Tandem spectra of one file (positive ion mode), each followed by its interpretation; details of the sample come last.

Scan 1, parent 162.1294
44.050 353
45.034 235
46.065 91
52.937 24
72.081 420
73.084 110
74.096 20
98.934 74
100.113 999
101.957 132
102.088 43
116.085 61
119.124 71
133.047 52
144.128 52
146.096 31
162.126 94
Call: By mass alone: 72.081 C4H10N+, 46.065 C2H8N+, 44.050 C2H6N+.

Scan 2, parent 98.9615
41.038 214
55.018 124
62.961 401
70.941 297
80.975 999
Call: Likely inorganic or metal-containing ion. Estimated probability 0.80.

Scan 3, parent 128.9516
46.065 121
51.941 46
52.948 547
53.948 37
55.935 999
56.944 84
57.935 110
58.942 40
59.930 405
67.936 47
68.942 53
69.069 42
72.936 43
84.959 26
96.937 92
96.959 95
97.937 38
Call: Likely inorganic or metal-containing ion. Estimated probability 0.80.

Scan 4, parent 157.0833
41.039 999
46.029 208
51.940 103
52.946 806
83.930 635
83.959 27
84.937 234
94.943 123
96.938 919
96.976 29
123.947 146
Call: Likely inorganic or metal-containing ion. A better scan would help confirm this. Estimated probability 0.78.

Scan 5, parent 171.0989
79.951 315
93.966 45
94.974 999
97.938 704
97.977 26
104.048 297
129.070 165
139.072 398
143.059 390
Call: Precursor loses CH4O to 139.072.

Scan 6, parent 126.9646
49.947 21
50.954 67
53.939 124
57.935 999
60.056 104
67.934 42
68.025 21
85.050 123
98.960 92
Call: Likely inorganic or metal-containing ion. Estimated probability 0.80.

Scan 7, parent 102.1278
41.039 21
44.050 66 C2H6N+
46.029 65
46.065 333 C2H8N+
57.070 20
58.065 999 C3H8N+
72.081 87 C4H10N+
73.936 30
74.096 443 C4H12N+
102.127 485 precursor
Call: [M+H]+ of C6H15N, probably Triethylamine, CCN(CC)CC. Class: Organonitrogen compounds. Estimated probability 0.80.
Chance of each structure for C6H15N [M+H]+: 0.80 Triethylamine, CCN(CC)CC; 0.20 not listed

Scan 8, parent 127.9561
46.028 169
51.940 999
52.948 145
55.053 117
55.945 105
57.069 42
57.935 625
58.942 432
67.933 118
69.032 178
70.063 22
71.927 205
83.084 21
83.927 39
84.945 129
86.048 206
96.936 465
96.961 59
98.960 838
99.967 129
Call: Likely inorganic or metal-containing ion. Estimated probability 0.80.

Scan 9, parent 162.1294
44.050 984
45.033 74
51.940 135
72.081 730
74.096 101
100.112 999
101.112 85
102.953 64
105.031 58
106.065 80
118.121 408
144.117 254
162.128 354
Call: By mass alone: 106.065 C7H8N+, 100.112 C6H14N+, 74.096 C4H12N+, 72.081 C4H10N+, 44.050 C2H6N+.

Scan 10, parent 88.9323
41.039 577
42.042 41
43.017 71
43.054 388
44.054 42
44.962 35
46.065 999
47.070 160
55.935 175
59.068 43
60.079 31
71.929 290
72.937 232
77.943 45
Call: Probably not a sample metabolite as such: iron adduct ion, FeHO2+. Estimated probability 0.97.

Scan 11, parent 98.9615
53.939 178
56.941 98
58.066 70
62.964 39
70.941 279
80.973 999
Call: Likely inorganic or metal-containing ion. Estimated probability 0.80.

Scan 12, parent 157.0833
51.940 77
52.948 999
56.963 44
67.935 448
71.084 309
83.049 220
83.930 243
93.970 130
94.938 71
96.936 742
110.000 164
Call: Likely inorganic or metal-containing ion. Estimated probability 0.80.

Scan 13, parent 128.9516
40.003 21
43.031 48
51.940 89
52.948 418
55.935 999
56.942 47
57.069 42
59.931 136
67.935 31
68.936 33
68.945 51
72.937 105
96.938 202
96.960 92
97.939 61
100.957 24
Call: Likely inorganic or metal-containing ion. Estimated probability 0.80.

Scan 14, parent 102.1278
41.040 25
43.054 24
44.050 48 C2H6N+
45.034 24
46.027 39
46.065 785 C2H8N+
57.070 70 C4H9+
58.065 999 C3H8N+
72.081 252 C4H10N+
73.930 21
74.097 603 C4H12N+
87.067 36
102.127 746 precursor
Call: [M+H]+ of C6H15N, probably Triethylamine, CCN(CC)CC. Class: Organonitrogen compounds. Estimated probability 0.80.
Chance of each structure for C6H15N [M+H]+: 0.80 Triethylamine, CCN(CC)CC; 0.20 not listed

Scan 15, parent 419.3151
43.054 126 C3H7+
57.071 196
64.977 163
71.085 875 C5H11+
85.101 999 C6H13+
149.023 614 C8H5O3+
149.164 41
191.066 26
237.073 34
251.037 29
266.992 145
281.819 60
281.920 89
283.801 44
324.815 119
325.108 80
373.219 72
384.219 28
Call: [M+H]+ of C26H42O4; a weak lead is Diisononyl phthalate, CC(C)CCCCCCOC(=O)c1ccccc1C(=O)OCCCCCCC(C)C or something close to it. Class: Benzene and substituted derivatives. A better scan would help confirm this. Estimated probability 0.66.
Chance of each structure for C26H42O4 [M+H]+: 0.66 Diisononyl phthalate, CC(C)CCCCCCOC(=O)c1ccccc1C(=O)OCCCCCCC(C)C; 0.07 Bis(3,5,5-trimethylhexyl) phthalate, CC(CCOC(=O)c1ccccc1C(=O)OCCC(C)CC(C)(C)C)CC(C)(C)C; 0.27 not listed

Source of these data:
Organism or sample type: Homo sapiens
Instrument: 6545 Q-TOF LC/MS
Project: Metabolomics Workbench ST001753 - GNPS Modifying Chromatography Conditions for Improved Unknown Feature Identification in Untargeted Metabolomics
Keywords: GNPS
